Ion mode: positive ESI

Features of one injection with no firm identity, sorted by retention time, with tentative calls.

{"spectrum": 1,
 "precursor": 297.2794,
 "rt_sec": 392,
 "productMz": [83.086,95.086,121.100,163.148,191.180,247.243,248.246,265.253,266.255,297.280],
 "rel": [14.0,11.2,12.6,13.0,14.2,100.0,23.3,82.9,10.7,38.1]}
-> Likely formula C19H36O2 ([M+H]+, ion C19H37O2+). Class: Fatty Acyls.
Assigned peaks: 83.086 C6H11+; 95.086 C7H11+; 121.100 C9H13+ (loss of C10H24O2); 163.148 C12H19+ (loss of C7H18O2); 247.243 C18H31+ (loss of CH6O2); 265.253 C18H33O+ (loss of CH4O); 297.280 C19H37O2+ (precursor)

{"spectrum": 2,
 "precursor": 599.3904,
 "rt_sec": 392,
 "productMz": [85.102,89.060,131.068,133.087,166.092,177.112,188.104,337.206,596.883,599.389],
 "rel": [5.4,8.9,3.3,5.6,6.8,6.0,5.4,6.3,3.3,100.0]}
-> Low-mass fragments fit 133.087 C6H13O3+, 89.060 C4H9O2+. Often a marker: 133.087 (polyethylene glycol unit), 89.060 (polyethylene glycol unit); isomers are possible.

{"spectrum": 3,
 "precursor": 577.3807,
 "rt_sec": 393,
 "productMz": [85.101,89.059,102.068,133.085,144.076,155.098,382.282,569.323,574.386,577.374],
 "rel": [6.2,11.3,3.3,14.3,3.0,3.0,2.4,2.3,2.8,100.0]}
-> Low-mass fragments fit 144.076 C5H10N3O2+, 89.059 C4H9O2+, 85.101 C6H13+. Often a marker: 89.059 (polyethylene glycol unit); isomers are possible.

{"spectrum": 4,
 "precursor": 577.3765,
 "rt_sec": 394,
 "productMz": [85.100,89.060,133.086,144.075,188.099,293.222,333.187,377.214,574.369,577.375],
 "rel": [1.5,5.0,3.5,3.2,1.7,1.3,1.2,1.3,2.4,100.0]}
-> Low-mass fragments fit 89.060 C4H9O2+, 85.100 C6H13+. Often a marker: 89.060 (polyethylene glycol unit); isomers are possible.

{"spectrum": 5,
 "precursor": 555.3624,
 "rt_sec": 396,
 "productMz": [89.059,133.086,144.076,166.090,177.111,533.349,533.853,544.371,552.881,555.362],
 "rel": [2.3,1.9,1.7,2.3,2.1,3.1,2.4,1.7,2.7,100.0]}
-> Low-mass fragments fit 144.076 C5H10N3O2+, 89.059 C4H9O2+. Often a marker: 89.059 (polyethylene glycol unit); isomers are possible.

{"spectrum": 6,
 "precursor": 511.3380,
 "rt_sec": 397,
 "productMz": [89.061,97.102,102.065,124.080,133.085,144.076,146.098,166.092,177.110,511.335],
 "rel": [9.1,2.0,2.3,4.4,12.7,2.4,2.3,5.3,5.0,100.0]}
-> Low-mass fragments fit 102.065 C3H8N3O+, 89.061 C4H9O2+. Often a marker: 89.061 (polyethylene glycol unit); isomers are possible.

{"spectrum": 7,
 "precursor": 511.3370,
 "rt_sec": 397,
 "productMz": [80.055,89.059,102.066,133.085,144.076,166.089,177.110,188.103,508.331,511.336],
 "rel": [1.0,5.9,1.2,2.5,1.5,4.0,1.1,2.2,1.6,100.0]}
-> Low-mass fragments fit 144.076 C5H10N3O2+, 102.066 C3H8N3O+, 89.059 C4H9O2+. Often a marker: 89.059 (polyethylene glycol unit); isomers are possible.

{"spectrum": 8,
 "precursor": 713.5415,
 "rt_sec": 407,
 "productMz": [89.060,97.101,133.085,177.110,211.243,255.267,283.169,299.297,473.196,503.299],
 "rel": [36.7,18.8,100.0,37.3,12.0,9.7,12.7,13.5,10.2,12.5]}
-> Likely formula C37H76O12 ([M+H]+, ion C37H77O12+). Class: Organooxygen compounds.
Assigned peaks: 89.060 C4H9O2+; 97.101 C7H13+; 133.085 C6H13O3+; 211.243 C15H31+; 255.267 C17H35O+; 283.169 C19H23O2+
Candidates for C37H76O12 [M+H]+, with the chance of each: CCCCCCCCCCCCCCCOCCOCCOCCOCCOCCOCCOCCOCCOCCOCCOCCO 34%; none of these 66%

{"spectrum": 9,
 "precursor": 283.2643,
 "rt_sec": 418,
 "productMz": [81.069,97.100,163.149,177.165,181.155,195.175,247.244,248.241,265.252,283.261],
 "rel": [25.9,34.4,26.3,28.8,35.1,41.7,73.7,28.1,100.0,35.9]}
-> Ion formula C18H35O2+; adduct and structure open.

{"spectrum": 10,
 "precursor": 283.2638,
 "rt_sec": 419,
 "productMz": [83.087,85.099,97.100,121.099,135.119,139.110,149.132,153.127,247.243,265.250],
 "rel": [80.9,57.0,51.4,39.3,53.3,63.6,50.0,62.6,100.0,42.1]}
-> Ion formula C18H35O2+; adduct and structure open.

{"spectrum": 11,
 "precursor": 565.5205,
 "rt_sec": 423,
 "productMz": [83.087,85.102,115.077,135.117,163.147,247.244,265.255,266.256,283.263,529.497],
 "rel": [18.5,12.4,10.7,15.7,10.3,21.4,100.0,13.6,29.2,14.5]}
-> Ion formula C36H69O4+; adduct and structure open. This scan alone may not settle the call.

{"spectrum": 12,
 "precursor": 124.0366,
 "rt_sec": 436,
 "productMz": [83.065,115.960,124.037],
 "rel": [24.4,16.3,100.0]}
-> Best ion formula, uncertain: C4H7NNaO2+. This scan alone may not settle the call.

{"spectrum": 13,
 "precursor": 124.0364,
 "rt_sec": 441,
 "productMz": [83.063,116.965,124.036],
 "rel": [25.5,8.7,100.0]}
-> Best ion formula, uncertain: C4H7NNaO2+. This scan alone may not settle the call.

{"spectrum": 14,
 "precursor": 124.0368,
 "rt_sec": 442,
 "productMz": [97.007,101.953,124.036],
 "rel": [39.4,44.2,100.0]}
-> Best ion formula, uncertain: C4H7NNaO2+. This scan alone may not settle the call.

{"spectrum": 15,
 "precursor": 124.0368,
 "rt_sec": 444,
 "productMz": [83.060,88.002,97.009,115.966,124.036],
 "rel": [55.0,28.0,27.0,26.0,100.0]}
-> Best ion formula, uncertain: C4H7NNaO2+. This scan alone may not settle the call.

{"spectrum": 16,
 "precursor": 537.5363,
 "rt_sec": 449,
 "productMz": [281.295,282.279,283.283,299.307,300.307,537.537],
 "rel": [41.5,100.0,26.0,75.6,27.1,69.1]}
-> Tentatively N-[2-(hexadecanoylamino)ethyl]hexadecanamide, CCCCCCCCCCCCCCCC(=O)NCCNC(=O)CCCCCCCCCCCCCCC or a related isomer (C34H68N2O2, [M+H]+). Class: Fatty Acyls. This scan alone may not settle the call.
Assigned peaks: 281.295 C18H37N2+; 282.279 C18H36NO+; 299.307 C18H39N2O+; 537.537 C34H69N2O2+ (precursor)
Candidates for C34H68N2O2 [M+H]+, with the chance of each: N-[2-(hexadecanoylamino)ethyl]hexadecanamide, CCCCCCCCCCCCCCCC(=O)NCCNC(=O)CCCCCCCCCCCCCCC 63%; none of these 37%

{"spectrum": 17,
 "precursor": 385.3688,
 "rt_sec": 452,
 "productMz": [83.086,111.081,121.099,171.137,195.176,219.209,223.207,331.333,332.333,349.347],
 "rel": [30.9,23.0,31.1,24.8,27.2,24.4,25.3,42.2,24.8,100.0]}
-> Best ion formula, uncertain: C24H49O3+. This scan alone may not settle the call.

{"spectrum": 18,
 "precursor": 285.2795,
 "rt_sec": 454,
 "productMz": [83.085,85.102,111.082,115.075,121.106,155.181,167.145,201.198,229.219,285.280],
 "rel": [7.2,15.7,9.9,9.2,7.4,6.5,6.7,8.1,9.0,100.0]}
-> Low-mass fragments fit 85.102 C6H13+, 83.085 C6H11+.

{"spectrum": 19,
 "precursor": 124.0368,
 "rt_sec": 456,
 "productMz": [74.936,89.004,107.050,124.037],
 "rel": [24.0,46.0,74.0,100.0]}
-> Best ion formula, uncertain: C4H7NNaO2+. This scan alone may not settle the call.

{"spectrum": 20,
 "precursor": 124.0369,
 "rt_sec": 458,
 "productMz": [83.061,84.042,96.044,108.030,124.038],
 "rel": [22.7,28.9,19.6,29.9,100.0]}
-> Best ion formula, uncertain: C4H7NNaO2+.

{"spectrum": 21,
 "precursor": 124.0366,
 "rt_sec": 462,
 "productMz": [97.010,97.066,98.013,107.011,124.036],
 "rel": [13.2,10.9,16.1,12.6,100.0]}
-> Best ion formula, uncertain: C4H7NNaO2+. This scan alone may not settle the call.

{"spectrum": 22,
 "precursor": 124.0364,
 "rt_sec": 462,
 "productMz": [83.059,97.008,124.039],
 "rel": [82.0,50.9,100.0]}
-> Best ion formula, uncertain: C4H7NNaO2+. This scan alone may not settle the call.

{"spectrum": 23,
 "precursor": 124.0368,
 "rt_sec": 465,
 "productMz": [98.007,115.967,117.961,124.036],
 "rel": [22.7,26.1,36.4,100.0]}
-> Best ion formula, uncertain: C4H7NNaO2+. This scan alone may not settle the call.

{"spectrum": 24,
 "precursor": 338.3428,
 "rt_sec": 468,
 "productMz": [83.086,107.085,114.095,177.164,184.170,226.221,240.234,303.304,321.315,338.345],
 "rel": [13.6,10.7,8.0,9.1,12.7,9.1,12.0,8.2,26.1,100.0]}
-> Precursor loses NH3 to 321.315, H2O + NH3 to 303.304. Ranked ion formulas (unconfirmed): C22H44NO+ 0.60. The first would be C22H43NO as [M+H]+. Under C22H44NO+: main product ions: 321.315 C22H41O+, 303.304 C22H39+, 184.170 C11H22NO+, 177.164 C13H21+, 107.085 C8H11+, 83.086 C6H11+.

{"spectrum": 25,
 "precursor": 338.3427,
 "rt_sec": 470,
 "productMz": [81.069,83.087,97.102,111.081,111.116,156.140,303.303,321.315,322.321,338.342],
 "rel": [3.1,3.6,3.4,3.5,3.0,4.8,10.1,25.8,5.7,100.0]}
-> A weak lead: FA 22:1 amide, C22H43NO, [M+H]+.
Assigned peaks: 81.069 C6H9+; 97.102 C7H13+; 111.081 C7H11O+; 111.116 C8H15+; 303.303 C22H39+ (loss of H2O + NH3); 321.315 C22H41O+ (loss of NH3); 338.342 C22H44NO+ (precursor)

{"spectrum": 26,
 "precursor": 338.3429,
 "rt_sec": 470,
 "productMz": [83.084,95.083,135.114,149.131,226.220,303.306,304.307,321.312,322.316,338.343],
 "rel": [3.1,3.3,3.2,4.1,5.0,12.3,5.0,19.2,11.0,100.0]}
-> Ion formula C22H44NO+; adduct and structure open.

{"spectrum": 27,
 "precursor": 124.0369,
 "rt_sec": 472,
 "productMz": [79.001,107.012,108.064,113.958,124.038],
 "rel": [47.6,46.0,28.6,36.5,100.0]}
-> Best ion formula, uncertain: C4H7NNaO2+. This scan alone may not settle the call.

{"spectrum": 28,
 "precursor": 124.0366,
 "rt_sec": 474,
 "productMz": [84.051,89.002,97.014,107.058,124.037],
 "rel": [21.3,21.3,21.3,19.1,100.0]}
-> Best ion formula, uncertain: C4H7NNaO2+. This scan alone may not settle the call.

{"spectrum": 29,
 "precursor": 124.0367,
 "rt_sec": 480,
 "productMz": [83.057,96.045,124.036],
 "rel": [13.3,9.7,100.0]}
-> Best ion formula, uncertain: C4H7NNaO2+. This scan alone may not settle the call.

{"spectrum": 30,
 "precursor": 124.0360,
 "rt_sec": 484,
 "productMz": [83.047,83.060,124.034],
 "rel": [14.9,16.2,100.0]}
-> Best ion formula, uncertain: C4H7NNaO2+. This scan alone may not settle the call.

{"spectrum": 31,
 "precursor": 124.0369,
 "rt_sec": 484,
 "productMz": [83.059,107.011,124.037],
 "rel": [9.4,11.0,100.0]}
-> Best ion formula, uncertain: C4H7NNaO2+. This scan alone may not settle the call.
Assigned peaks: 107.011 C4H4NaO2+ (loss of NH3); 124.037 C4H7NNaO2+ (precursor)

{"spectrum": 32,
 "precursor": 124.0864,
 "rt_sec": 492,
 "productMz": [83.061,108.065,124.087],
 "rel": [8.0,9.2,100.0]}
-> Ion formula C6H10N3+; adduct and structure open. This scan alone may not settle the call.

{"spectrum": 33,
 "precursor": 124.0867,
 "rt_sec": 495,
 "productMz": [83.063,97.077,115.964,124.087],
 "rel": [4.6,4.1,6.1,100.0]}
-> Ion formula C6H10N3+; adduct and structure open. This scan alone may not settle the call.

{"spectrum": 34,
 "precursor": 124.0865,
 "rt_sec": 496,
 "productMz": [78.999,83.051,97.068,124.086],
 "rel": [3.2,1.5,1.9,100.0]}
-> Ion formula C6H10N3+; adduct and structure open. This scan alone may not settle the call.
